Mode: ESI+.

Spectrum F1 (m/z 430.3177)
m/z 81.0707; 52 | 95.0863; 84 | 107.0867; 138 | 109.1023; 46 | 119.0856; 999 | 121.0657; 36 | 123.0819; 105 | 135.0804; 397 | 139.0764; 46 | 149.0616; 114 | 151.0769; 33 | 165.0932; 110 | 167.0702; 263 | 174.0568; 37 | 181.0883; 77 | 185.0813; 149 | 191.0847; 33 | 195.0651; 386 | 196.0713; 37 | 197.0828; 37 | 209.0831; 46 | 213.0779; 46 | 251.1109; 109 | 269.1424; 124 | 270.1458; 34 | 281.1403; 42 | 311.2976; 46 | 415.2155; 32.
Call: Ion C23H44NO6+, likely [M+NH4]+ of C23H40O6; structure open. A better scan would help confirm this. Confidence 0.82. RT = 5.8 min.
Assigned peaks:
81.0707 = C6H9+
95.0863 = C7H11+
119.0856 = C9H11+
135.0804 = C9H11O+
167.0702 = C9H11O3+
185.0813 = C9H13O4+
195.0651 = C10H11O4+
Candidates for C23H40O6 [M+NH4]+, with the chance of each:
COC(=O)CCCCCCCC=CCCCCCCCCOC(=O)CCC(=O)O (in silico): 9%
CCCCCC(OC(=O)CCCC(=O)O)C(O)CC=CCCCCCCCC=O: 4%
none of these: 87%

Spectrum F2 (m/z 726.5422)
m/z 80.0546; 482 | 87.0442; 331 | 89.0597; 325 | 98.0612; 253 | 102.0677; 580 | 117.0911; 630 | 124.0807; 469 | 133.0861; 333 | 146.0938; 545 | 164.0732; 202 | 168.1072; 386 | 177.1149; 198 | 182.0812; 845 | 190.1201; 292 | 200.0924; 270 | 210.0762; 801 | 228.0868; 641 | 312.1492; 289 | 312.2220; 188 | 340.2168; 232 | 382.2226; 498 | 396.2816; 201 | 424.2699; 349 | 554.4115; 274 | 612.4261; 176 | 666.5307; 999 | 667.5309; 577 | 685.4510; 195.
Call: No formula scored well. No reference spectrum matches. RT = 6.9 min

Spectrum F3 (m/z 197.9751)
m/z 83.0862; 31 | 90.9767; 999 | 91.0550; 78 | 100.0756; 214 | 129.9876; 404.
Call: Reads as inorganic or metal-containing ion. Confidence 0.80. RT = 7.0 min

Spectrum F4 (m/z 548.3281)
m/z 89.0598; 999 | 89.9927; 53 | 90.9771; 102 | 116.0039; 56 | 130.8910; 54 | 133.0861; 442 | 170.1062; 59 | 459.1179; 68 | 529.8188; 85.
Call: No formula scored well. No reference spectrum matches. RT = 2.6 min

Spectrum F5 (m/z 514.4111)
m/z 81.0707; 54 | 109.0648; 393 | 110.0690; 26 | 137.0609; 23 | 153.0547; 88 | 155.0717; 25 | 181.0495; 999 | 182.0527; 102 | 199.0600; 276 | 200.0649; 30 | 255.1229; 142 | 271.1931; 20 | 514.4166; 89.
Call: No formula scored well. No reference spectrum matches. RT = 6.3 min

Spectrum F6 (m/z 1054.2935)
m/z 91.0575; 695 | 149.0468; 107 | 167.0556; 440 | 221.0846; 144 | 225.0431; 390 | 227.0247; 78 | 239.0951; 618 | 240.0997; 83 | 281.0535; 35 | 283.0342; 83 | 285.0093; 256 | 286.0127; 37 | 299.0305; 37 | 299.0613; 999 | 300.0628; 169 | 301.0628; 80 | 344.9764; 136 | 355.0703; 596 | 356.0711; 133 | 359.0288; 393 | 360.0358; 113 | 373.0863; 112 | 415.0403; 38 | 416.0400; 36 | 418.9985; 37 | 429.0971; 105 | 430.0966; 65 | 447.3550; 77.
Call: Reads as siloxane background ion. Confidence 0.95. RT = 6.8 min

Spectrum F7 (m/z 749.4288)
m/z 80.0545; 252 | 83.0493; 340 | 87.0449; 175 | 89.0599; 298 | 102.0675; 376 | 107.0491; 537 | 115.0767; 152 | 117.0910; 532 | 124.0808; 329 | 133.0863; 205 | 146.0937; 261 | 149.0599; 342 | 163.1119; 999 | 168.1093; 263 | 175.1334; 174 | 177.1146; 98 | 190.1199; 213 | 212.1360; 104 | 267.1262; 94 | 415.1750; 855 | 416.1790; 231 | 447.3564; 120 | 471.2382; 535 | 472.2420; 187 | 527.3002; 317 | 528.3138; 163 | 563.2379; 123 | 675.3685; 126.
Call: No formula scored well. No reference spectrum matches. RT = 6.0 min

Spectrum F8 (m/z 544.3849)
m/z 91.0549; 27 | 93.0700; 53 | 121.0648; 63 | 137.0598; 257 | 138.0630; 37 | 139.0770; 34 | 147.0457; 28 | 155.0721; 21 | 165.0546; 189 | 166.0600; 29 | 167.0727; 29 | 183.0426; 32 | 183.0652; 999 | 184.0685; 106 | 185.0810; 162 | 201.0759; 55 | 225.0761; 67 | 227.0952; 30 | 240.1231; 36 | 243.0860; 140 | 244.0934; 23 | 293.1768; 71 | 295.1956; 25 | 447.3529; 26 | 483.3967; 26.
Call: No formula scored well. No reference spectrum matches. RT = 5.9 min

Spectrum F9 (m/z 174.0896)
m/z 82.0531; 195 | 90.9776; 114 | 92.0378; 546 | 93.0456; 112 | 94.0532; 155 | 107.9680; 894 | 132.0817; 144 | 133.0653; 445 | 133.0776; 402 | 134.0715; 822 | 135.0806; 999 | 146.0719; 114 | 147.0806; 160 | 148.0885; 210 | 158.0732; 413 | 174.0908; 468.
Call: Best ion formula, uncertain: C11H12NO+. RT = 6.6 min

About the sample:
Source: Zea mays with Bacillus subtilis
MS platform: Q-Exactive
Preparation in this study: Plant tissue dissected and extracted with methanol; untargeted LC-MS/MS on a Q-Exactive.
Treatment: Bacillus subtilis inoculation
Material: corn plant tissue
Extract: methanol
Study: Corn-Bacillus Interaction V
Repository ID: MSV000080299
